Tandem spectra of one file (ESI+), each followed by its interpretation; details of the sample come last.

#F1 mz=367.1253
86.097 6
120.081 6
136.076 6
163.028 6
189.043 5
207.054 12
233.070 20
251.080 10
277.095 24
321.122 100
[M+Na]+ of C18H20N2O5; a weak lead is Tyr-Tyr, NC(Cc1ccc(O)cc1)C(=O)NC(Cc1ccc(O)cc1)C(=O)O or something close to it. Likely class: Carboxylic acids and derivatives. This ion alone may not settle the call. (p = 0.51). Retention time: 70 s.
Peaks: 86.097 C5H12N+ | 120.081 C8H10N+ | 136.076 C8H10NO+ | 189.043 C11H6N2Na+ | 277.095 C15H14N2NaO2+ (C3H6O3 lost) | 321.122 C17H18N2NaO3+ (CH2O2 lost)

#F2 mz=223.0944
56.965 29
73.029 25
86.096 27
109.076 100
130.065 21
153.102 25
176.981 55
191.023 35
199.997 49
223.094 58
By mass alone: 153.102 C8H13N2O+, 130.065 C9H8N+, 86.096 C5H12N+, 73.029 C3H5O2+. Retention time: 77 s.

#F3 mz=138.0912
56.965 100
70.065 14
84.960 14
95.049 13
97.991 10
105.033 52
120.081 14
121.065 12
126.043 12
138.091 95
The ion is C8H12NO+. Some main peaks are unassigned, so the spectrum may be mixed. Retention time: 85 s.

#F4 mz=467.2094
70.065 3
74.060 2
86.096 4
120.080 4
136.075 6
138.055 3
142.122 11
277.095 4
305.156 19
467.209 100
Precursor loses C6H10O5 to 305.156. By mass alone: 142.122 C8H16NO+, 120.080 C8H10N+, 86.096 C5H12N+, 74.060 C3H8NO+, 70.065 C4H8N+. Retention time: 68 s.

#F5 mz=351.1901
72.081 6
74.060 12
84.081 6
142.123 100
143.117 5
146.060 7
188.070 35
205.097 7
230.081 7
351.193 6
Tentative formulas, best first: C18H27N2O5+ (77% of fragment height). By mass alone: 142.123 C8H16NO+, 84.081 C5H10N+, 74.060 C3H8NO+, 72.081 C4H10N+. Retention time: 81 s.

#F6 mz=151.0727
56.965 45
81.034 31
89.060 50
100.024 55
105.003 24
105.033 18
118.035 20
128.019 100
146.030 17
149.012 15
By mass alone: 89.060 C4H9O2+, 81.034 C5H5O+. Retention time: 68 s.

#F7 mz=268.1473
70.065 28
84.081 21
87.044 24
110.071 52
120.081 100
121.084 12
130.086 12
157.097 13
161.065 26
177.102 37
Tentative formulas, best first: C13H22N3OS+ (51% of fragment height). By mass alone: 120.081 C8H10N+, 110.071 C5H8N3+, 84.081 C5H10N+, 70.065 C4H8N+. Retention time: 89 s.

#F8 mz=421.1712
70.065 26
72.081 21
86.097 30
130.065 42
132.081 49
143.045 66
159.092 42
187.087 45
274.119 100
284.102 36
[M+H]+ of C19H24N4O7; probably CC(O)C(NC(=O)C(Cc1c[nH]c2ccccc12)NC(=O)C(N)CC(=O)O)C(=O)O or a near isomer. Likely class: Polypeptides. (p = 0.74). Retention time: 88 s.
Structure candidates for C19H24N4O7 [M+H]+, most likely first: CC(O)C(NC(=O)C(Cc1c[nH]c2ccccc12)NC(=O)C(N)CC(=O)O)C(=O)O, p=0.74 | none of these, p=0.26
Peaks: 70.065 C4H8N+ | 72.081 C4H10N+ | 86.097 C5H12N+ | 130.065 C9H8N+ | 132.081 C9H10N+ | 143.045 C5H7N2O3+ | 159.092 C10H11N2+ | 187.087 C11H11N2O+ | 274.119 C14H16N3O3+ | 284.102 C15H14N3O3+

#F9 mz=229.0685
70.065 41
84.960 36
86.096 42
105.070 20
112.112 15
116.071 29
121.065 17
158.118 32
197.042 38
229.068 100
Precursor loses CH4O to 197.042. By mass alone: 105.070 C8H9+, 70.065 C4H8N+. Retention time: 82 s.

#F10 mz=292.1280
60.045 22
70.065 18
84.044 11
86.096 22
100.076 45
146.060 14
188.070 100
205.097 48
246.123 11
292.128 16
[M+H]+ of C14H17N3O4; a weak lead is NC(CO)C(=O)NC(Cc1c[nH]c2ccccc12)C(=O)O or something close to it. Likely class: Carboxylic acids and derivatives. (p = 0.70). Retention time: 84 s.
Structure candidates for C14H17N3O4 [M+H]+, most likely first: NC(CO)C(=O)NC(Cc1c[nH]c2ccccc12)C(=O)O, p=0.70 | none of these, p=0.30
Peaks: 60.045 C2H6NO+ | 70.065 C4H8N+ | 84.044 C4H6NO+ | 86.096 C5H12N+ | 100.076 C5H10NO+ | 146.060 C9H8NO+ | 188.070 C11H10NO2+ | 205.097 C11H13N2O2+ (C3H5NO2 lost) | 246.123 C13H16N3O2+ (CH2O2 lost) | 292.128 C14H18N3O4+ (precursor)

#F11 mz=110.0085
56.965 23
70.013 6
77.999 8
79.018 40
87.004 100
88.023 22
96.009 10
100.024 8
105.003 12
Likely magnesium adduct ion: MgC3H4NO2+. (p = 0.94). Retention time: 80 s.

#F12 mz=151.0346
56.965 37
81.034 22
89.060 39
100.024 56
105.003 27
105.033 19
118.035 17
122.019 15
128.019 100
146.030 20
Likely magnesium adduct ion: MgC5H7N2O2+. This scan alone may not settle the call. (p = 0.72). Retention time: 70 s.

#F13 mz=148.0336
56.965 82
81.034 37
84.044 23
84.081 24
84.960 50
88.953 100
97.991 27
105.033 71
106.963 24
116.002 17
Unknown. Retention time: 77 s.

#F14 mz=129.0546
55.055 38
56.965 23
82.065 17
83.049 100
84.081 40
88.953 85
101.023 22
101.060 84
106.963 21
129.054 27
Precursor loses CO to 101.060, C2H4 to 101.023, CH2O2 to 83.049, C2H2O3 to 55.055. By mass alone: 101.060 C5H9O2+, 101.023 C4H5O3+, 83.049 C5H7O+, 55.055 C4H7+. Retention time: 78 s.

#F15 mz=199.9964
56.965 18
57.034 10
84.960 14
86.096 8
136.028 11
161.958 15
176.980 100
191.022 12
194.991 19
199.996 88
Likely inorganic or metal-containing ion. (p = 0.80). Retention time: 75 s.

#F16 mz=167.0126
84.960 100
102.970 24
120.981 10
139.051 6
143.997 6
Likely inorganic or metal-containing ion. (p = 0.80). Retention time: 89 s.

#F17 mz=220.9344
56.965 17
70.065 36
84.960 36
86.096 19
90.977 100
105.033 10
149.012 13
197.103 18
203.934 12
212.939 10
Likely inorganic or metal-containing ion. This scan alone may not settle the call. (p = 0.78). Retention time: 86 s.

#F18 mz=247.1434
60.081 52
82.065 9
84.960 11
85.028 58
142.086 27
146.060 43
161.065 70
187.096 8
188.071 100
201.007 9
Tentatively Hypaphorine, C[N+](C)(C)C(Cc1c[nH]c2ccccc12)C(=O)O (C14H19N2O2, [M]+). (p = 0.52). Retention time: 76 s.
Structure candidates for C14H19N2O2 [M]+, most likely first: Hypaphorine, C[N+](C)(C)C(Cc1c[nH]c2ccccc12)C(=O)O, p=0.52 | none of these, p=0.48
Peaks: 60.081 C3H10N+ | 82.065 C5H8N+ | 85.028 C4H5O2+ | 142.086 C7H12NO2+ | 146.060 C9H8NO+ | 188.071 C11H10NO2+ (C3H9N lost)

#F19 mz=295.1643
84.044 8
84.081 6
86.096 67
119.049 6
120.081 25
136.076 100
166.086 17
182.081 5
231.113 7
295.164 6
[M+H]+ of C15H22N2O4; probably Ile-Tyr, CCC(C)C(N)C(=O)NC(Cc1ccc(O)cc1)C(=O)O or a near isomer. Likely class: Carboxylic acids and derivatives. (p = 0.73). Retention time: 71 s.
Structure candidates for C15H22N2O4 [M+H]+, most likely first: H-Leu-Tyr-OH, CC(C)CC(N)C(=O)NC(Cc1ccc(O)cc1)C(=O)O, p=0.30 | Ile-Tyr, CCC(C)C(N)C(=O)NC(Cc1ccc(O)cc1)C(=O)O, p=0.06 | H-Tyr-Leu-OH, CC(C)CC(NC(=O)C(N)Cc1ccc(O)cc1)C(=O)O, p=0.06 | none of these, p=0.58
Peaks: 84.044 C4H6NO+ | 84.081 C5H10N+ | 86.096 C5H12N+ | 119.049 C8H7O+ | 120.081 C8H10N+ | 136.076 C8H10NO+ | 166.086 C9H12NO2+ | 182.081 C9H12NO3+ | 231.113 C13H15N2O2+ (C2H8O2 lost) | 295.164 C15H23N2O4+ (precursor)

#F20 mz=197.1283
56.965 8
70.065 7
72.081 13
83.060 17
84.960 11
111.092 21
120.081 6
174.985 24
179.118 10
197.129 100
Ion C10H17N2O2+, likely [M+H]+ of C10H16N2O2; structure open. (p = 0.80). Retention time: 88 s.
Peaks: 70.065 C4H8N+ | 72.081 C4H10N+ | 83.060 C4H7N2+ | 111.092 C6H11N2+ (C4H6O2 lost) | 120.081 C8H10N+ (C2H7NO2 lost) | 179.118 C10H15N2O+ (H2O lost) | 197.129 C10H17N2O2+ (precursor)

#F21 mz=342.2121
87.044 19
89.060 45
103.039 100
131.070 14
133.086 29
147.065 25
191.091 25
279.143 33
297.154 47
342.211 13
[M+NH4]+ of C14H28O8; a weak lead is CCOC(=O)COCCOCCOCCOCCOCCO or something close to it. (p = 0.51). Retention time: 85 s.
Structure candidates for C14H28O8 [M+NH4]+, most likely first: CCOC(=O)COCCOCCOCCOCCOCCO, p=0.42 | none of these, p=0.58
Peaks: 87.044 C4H7O2+ | 89.060 C4H9O2+ | 103.039 C4H7O3+ | 131.070 C6H11O3+ | 147.065 C6H11O4+ | 279.143 C12H23O7+ (C2H9NO lost) | 297.154 C12H25O8+ (C2H7N lost) | 342.211 C14H32NO8+ (precursor)

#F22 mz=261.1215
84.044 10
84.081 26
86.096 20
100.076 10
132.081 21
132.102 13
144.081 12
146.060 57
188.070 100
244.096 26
By mass alone: 144.081 C10H10N+, 132.102 C6H14NO2+, 132.081 C9H10N+, 100.076 C5H10NO+, 86.096 C5H12N+, 84.081 C5H10N+, 84.044 C4H6NO+. Retention time: 69 s.

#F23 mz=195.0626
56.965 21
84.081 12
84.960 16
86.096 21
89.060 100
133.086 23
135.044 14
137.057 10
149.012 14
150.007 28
By mass alone: 89.060 C4H9O2+. Retention time: 77 s.

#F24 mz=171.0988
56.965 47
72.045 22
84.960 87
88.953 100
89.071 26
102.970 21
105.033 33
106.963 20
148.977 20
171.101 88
Unknown. Retention time: 84 s.

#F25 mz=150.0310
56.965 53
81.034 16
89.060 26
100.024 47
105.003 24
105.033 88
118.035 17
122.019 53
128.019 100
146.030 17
By mass alone: 89.060 C4H9O2+, 81.034 C5H5O+. Retention time: 73 s.

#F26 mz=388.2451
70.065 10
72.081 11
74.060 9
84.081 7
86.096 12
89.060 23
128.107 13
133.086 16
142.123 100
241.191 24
By mass alone: 142.123 C8H16NO+, 128.107 C7H14NO+, 89.060 C4H9O2+, 86.096 C5H12N+, 84.081 C5H10N+, 74.060 C3H8NO+, 72.081 C4H10N+, 70.065 C4H8N+. Retention time: 68 s.

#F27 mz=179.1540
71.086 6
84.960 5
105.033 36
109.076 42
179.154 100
Ion formula probably C11H19N2+. This scan alone may not settle the call. (p = 0.85). Retention time: 83 s.
Peaks: 71.086 C5H11+ | 109.076 C6H9N2+ (C5H10 lost) | 179.154 C11H19N2+ (precursor)

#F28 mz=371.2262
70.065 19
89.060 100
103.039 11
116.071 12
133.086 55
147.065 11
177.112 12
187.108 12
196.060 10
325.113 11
By mass alone: 116.071 C5H10NO2+, 103.039 C4H7O3+, 89.060 C4H9O2+, 70.065 C4H8N+. Retention time: 74 s.

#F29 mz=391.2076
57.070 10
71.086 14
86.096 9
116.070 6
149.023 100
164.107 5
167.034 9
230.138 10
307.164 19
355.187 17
Ion C17H31N2O8+, likely [M+H]+ of C17H30N2O8; structure open. Likely class: Carboxylic acids and derivatives. This scan alone may not settle the call. (p = 0.91). Retention time: 79 s.
Structure candidates for C17H30N2O8 [M+H]+, most likely first: CC(C)CC(NCC(=O)C(O)C(O)C(O)CO)C(=O)N1CCCC1C(=O)O (in silico), p=0.13 | none of these, p=0.87
Peaks: 57.070 C4H9+ | 71.086 C5H11+ | 86.096 C5H12N+ | 116.070 C5H10NO2+ | 149.023 C8H5O3+ | 164.107 C10H14NO+ | 167.034 C8H7O4+ | 230.138 C11H20NO4+ | 307.164 C16H23N2O4+ (CH8O4 lost) | 355.187 C17H27N2O6+ (2 H2O lost)

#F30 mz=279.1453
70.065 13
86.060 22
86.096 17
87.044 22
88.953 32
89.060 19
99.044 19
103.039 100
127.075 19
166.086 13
By mass alone: 127.075 C7H11O2+, 103.039 C4H7O3+, 99.044 C5H7O2+, 89.060 C4H9O2+, 87.044 C4H7O2+, 86.096 C5H12N+, 86.060 C4H8NO+, 70.065 C4H8N+. Retention time: 72 s.

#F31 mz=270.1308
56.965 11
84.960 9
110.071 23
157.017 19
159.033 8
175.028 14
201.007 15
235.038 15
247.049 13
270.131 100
Ion formula probably C11H21NNaO5+. This ion alone may not settle the call. Retention time: 76 s.

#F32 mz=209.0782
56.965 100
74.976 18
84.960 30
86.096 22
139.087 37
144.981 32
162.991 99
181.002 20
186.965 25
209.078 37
By mass alone: 139.087 C7H11N2O+. Retention time: 76 s.

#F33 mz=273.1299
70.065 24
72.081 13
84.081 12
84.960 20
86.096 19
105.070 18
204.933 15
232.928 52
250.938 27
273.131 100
Likely inorganic or metal-containing ion. This scan alone may not settle the call. (p = 0.78). Retention time: 81 s.

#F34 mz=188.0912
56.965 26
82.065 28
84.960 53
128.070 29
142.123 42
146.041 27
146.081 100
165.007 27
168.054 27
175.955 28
The ion is C8H14NO4+. This scan alone may not settle the call. Some main peaks are unassigned, so the spectrum may be mixed. Retention time: 83 s.

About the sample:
Organism or sample type: Homo sapiens
Instrument: Q Exactive
Study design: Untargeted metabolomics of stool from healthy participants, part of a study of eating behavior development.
This injection: extract: ethanol-water (9:1); material: stool; method: C18 RP-UHPLC, Q Exactive, positive mode; clinical group: healthy
Project: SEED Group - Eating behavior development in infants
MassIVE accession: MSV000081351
